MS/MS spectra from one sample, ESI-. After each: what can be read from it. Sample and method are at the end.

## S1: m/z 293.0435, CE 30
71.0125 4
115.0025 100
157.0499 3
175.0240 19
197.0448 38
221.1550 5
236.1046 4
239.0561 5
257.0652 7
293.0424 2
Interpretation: Tentative formulas, best first: C10H14O8P-, score 0.58; C11H14ClO7-, score 0.33. Top candidate: [M-H]- of C10H15O8P. If C10H14O8P-: assigned ions: 197.0448 C9H9O5-, 115.0025 C4H3O4-, 71.0125 C3H3O2-. Retention 86 s.

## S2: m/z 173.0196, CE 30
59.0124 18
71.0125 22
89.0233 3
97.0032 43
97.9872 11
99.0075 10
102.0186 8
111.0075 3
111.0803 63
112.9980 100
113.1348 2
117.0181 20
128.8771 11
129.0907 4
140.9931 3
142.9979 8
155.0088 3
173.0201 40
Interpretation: Mass differences fit C2H4O2 to 112.9980, C2H5NO2 to 97.9872. Fragments with one fitting formula: 142.9979 C5H3O5-, 102.0186 C3H4NO3-, 71.0125 C3H3O2-, 59.0124 C2H3O2-. Retention 95 s.

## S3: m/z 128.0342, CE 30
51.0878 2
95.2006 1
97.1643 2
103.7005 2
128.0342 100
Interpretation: Composition C5H6NO3-; not identified further. A better scan would help confirm this. Retention 92 s.

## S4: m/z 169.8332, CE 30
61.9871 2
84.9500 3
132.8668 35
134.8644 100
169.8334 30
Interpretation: Reads as inorganic or metal-containing ion. Retention 100 s.

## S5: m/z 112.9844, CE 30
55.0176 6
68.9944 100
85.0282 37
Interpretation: Likely Trifluoroacetic acid, O=C(O)C(F)(F)F (C2HF3O2, [M-H]-). A better scan would help confirm this. The spectrum may be mixed. Retention 89 s.
Candidates for C2HF3O2 [M-H]-, with the chance of each: Trifluoroacetic acid, O=C(O)C(F)(F)F, p=77% | other, p=23%
Annotated peaks: 68.9944 CF3- (loss of CO2)

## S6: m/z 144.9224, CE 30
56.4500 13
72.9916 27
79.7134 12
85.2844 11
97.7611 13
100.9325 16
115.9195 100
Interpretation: Reads as inorganic or metal-containing ion. Retention 97 s.

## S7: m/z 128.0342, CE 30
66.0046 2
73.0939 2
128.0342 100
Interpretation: Best ion formula, uncertain: C5H6NO3-. A better scan would help confirm this. Retention 102 s.

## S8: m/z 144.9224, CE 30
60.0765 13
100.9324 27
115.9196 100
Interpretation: Reads as inorganic or metal-containing ion. A better scan would help confirm this. Retention 92 s.

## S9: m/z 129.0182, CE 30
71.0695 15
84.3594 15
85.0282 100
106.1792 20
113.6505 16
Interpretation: Composition C5H5O4-; not identified further. A better scan would help confirm this. Retention 93 s.
Annotated peaks: 85.0282 C4H5O2- (loss of CO2)

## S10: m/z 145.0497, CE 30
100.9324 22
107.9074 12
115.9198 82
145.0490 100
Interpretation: Best ion formula, uncertain: C6H9O4-. Some main peaks are unassigned, so the spectrum may be mixed. The spectrum may be mixed. Retention 95 s.

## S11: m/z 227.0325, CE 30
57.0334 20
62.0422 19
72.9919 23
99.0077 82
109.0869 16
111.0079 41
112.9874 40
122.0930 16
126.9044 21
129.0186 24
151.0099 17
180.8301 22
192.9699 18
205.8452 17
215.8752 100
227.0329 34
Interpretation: Composition C7H12ClO6-; not identified further. This ion alone may not settle the call. Retention 103 s.

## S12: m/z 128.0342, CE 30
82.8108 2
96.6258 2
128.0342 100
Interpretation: Composition C5H6NO3-; not identified further. A better scan would help confirm this. Retention 88 s.

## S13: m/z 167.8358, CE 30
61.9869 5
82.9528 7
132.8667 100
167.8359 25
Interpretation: Reads as inorganic or metal-containing ion. Retention 101 s.

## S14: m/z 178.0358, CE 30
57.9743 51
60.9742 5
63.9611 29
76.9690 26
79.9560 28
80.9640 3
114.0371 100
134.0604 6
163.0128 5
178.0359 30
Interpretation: Reads as inorganic or metal-containing ion. Retention 91 s.

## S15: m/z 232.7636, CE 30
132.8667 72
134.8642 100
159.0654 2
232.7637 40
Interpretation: Reads as inorganic or metal-containing ion. A better scan would help confirm this. Retention 101 s.

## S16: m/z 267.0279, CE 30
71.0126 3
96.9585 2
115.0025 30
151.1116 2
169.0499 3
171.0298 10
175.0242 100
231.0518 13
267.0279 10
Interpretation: Fragments with one fitting formula: 115.0025 C4H3O4-. Tentative formulas, best first: C10H8ClN4O3-, score 0.15. Retention 103 s.

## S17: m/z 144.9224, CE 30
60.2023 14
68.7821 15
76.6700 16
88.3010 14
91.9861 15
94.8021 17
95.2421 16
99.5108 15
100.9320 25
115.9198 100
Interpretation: Reads as inorganic or metal-containing ion. A better scan would help confirm this. Retention 105 s.

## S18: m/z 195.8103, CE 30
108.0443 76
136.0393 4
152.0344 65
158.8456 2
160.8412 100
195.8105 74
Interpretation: Reads as inorganic or metal-containing ion. A better scan would help confirm this. The spectrum may be mixed. Retention 103 s.

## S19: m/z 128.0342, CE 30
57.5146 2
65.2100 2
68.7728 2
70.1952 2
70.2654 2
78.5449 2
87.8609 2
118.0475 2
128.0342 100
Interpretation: Best ion formula, uncertain: C5H6NO3-. A better scan would help confirm this. Retention 98 s.

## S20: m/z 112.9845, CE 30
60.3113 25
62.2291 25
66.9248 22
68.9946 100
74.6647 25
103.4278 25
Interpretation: Composition C2F3O2-; not identified further. A better scan would help confirm this. Some main peaks are unassigned, so the spectrum may be mixed. Retention 99 s.

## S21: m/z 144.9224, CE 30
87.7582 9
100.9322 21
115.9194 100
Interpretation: Reads as inorganic or metal-containing ion. Retention 88 s.

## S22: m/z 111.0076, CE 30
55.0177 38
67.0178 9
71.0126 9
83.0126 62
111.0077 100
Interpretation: Ion C5H3O3-, likely [M-H]- of C5H4O3; structure open. Retention 86 s.
Candidates for C5H4O3 [M-H]-, with the chance of each: 3-hydroxy-2H-pyran-2-one, O=c1occcc1O, p=6% | 3-Hydroxy-4H-pyran-4-one, O=c1ccocc1O, p=6% | 4-hydroxyfuran-3-carbaldehyde, O=Cc1cocc1O, p=6% | 5-hydroxyfuran-2-carbaldehyde, O=Cc1ccc(O)o1, p=4% | 5-oxo-2H-furan-3-carbaldehyde, O=CC1=CC(=O)OC1, p=3% | other, p=75%
Annotated peaks: 55.0177 C3H3O- (loss of C2O2) | 67.0178 C4H3O- (loss of CO2) | 83.0126 C4H3O2- (loss of CO) | 111.0077 C5H3O3- (precursor)

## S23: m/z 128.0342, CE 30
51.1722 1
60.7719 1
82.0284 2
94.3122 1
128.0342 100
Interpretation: Composition C5H6NO3-; not identified further. A better scan would help confirm this. Retention 95 s.

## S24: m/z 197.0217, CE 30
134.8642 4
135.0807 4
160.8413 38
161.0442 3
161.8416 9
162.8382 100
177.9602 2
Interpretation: Reads as inorganic or metal-containing ion. Retention 96 s.

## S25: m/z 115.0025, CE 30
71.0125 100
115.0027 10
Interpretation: Ion C4H3O4-, likely [M-H]- of C4H4O4; structure open. A better scan would help confirm this. Retention 101 s.
Candidates for C4H4O4 [M-H]-, with the chance of each: Fumaric acid, O=C(O)C=CC(=O)O, p=33% | other, p=67%
Annotated peaks: 71.0125 C3H3O2- (loss of CO2) | 115.0027 C4H3O4- (precursor)

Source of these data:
Organism: Arabidopsis thaliana
Acquired on: Thermo Q Exactive HF hybrid Orbitrap
Method: HILIC amide, negative mode
Material: plant tissue
Data set: Arabidopsis Nit1 knockout metabolomics
